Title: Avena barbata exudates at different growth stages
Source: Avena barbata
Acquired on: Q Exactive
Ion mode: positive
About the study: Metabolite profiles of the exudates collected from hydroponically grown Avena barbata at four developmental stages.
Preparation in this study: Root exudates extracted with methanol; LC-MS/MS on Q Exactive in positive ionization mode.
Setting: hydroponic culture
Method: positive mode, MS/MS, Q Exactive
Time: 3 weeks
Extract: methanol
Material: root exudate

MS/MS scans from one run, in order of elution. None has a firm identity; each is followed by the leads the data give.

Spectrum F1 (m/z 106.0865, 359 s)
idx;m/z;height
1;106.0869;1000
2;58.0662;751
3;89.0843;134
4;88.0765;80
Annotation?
Small ions: 88.0765 C4H10NO+. No confident formula. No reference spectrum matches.

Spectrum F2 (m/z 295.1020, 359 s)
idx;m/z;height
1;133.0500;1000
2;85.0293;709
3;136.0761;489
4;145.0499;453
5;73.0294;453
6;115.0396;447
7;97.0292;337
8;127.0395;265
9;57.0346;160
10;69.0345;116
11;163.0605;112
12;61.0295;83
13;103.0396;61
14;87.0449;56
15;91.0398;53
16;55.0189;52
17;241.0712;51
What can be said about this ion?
Small ions: 127.0395 C6H7O3+, 115.0396 C5H7O3+, 103.0396 C4H7O3+, 97.0292 C5H5O2+, 91.0398 C3H7O3+, 87.0449 C4H7O2+, 85.0293 C4H5O2+, 73.0294 C3H5O2+, 69.0345 C4H5O+. No confident formula. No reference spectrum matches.

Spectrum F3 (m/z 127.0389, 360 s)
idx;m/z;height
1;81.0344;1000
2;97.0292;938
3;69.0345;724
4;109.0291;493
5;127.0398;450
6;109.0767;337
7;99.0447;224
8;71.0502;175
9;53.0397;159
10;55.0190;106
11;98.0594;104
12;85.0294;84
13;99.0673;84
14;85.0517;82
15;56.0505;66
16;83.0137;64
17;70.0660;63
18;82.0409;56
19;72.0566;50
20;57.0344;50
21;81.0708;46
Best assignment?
Small ions: 109.0291 C6H5O2+, 99.0447 C5H7O2+, 97.0292 C5H5O2+, 85.0294 C4H5O2+, 83.0137 C4H3O2+, 81.0344 C5H5O+, 71.0502 C4H7O+, 69.0345 C4H5O+. No confident formula. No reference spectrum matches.

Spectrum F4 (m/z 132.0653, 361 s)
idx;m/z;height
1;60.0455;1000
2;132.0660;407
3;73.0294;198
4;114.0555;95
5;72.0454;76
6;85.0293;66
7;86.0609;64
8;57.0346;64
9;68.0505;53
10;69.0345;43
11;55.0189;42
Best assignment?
Small ions: 114.0555 C5H8NO2+, 86.0609 C4H8NO+, 85.0293 C4H5O2+, 73.0294 C3H5O2+, 72.0454 C3H6NO+, 68.0505 C4H6N+. No confident formula. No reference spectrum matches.

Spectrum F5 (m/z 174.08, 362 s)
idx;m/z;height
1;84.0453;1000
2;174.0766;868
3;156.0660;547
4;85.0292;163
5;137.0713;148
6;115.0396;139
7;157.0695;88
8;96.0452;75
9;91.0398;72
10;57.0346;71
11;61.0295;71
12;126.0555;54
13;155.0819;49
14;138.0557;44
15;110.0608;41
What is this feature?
No confident formula. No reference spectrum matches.

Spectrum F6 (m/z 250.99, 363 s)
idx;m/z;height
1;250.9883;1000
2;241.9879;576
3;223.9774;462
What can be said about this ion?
Reads as inorganic or metal-containing ion.

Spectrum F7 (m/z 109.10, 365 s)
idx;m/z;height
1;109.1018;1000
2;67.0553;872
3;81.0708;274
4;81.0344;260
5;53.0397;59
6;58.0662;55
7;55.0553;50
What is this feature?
No confident formula. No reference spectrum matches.

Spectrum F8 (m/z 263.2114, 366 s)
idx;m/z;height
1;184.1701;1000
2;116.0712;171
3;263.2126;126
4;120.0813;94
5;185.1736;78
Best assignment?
Small ions: 120.0813 C8H10N+. No confident formula. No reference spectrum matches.

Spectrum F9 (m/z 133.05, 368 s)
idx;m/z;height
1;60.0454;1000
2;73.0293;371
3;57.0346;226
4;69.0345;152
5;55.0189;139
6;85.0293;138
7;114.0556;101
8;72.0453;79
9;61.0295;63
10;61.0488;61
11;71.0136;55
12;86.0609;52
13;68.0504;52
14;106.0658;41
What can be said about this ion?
Small ions: 85.0293 C4H5O2+, 73.0293 C3H5O2+, 72.0453 C3H6NO+, 71.0136 C3H3O2+, 69.0345 C4H5O+, 68.0504 C4H6N+. No confident formula. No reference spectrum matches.

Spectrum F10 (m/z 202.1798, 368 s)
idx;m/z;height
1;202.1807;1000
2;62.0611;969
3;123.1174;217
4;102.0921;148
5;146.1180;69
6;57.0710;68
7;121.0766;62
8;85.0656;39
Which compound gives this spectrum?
Small ions: 102.0921 C5H12NO+. No confident formula. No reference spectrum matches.

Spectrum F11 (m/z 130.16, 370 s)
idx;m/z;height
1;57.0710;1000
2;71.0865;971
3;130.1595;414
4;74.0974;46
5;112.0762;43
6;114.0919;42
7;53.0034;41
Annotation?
Small ions: 71.0865 C5H11+. No confident formula. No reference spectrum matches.

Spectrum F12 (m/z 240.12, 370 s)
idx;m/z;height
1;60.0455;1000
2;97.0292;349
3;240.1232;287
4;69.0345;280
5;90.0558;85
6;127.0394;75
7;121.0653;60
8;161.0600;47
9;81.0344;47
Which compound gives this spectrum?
Small ions: 90.0558 C3H8NO2+, 69.0345 C4H5O+. No confident formula. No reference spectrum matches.

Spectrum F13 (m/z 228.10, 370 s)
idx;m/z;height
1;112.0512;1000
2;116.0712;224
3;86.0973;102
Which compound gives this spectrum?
Small ions: 116.0712 C5H10NO2+, 86.0973 C5H12N+. No confident formula. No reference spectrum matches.

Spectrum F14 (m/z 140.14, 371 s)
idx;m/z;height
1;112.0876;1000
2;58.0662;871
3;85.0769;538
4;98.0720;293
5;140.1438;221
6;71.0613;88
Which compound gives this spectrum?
No confident formula. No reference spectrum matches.

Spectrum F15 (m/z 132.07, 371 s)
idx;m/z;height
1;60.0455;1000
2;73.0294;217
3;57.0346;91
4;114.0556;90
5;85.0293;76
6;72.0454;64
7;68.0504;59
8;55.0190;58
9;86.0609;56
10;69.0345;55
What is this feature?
No confident formula. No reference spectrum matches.

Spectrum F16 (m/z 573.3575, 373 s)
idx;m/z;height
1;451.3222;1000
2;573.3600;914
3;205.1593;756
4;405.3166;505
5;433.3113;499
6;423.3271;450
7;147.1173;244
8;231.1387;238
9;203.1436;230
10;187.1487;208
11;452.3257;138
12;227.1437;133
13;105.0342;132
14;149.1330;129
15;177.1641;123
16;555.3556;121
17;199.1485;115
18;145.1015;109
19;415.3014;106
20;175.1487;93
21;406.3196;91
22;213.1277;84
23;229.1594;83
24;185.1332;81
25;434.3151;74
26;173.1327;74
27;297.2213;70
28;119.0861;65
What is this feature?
Small ions: 173.1327 C13H17+, 149.1330 C11H17+, 147.1173 C11H15+, 145.1015 C11H13+, 119.0861 C9H11+. No confident formula. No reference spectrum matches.

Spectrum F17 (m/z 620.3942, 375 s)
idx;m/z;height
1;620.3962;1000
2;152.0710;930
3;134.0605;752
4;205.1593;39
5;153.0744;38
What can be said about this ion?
No confident formula. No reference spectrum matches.

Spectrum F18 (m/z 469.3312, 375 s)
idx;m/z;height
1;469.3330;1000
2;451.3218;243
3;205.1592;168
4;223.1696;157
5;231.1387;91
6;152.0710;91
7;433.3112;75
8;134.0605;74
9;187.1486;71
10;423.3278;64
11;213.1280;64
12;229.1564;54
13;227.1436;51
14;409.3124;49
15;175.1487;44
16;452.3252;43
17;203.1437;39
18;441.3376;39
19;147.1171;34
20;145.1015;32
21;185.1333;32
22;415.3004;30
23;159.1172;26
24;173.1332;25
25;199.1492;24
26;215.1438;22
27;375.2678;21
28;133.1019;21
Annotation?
Small ions: 173.1332 C13H17+, 159.1172 C12H15+, 147.1171 C11H15+, 145.1015 C11H13+, 133.1019 C10H13+. No confident formula. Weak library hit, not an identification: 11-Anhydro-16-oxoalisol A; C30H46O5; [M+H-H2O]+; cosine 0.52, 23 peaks.

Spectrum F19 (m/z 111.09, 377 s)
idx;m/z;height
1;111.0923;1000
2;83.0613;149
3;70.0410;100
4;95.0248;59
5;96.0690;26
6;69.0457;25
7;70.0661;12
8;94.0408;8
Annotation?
No confident formula. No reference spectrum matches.
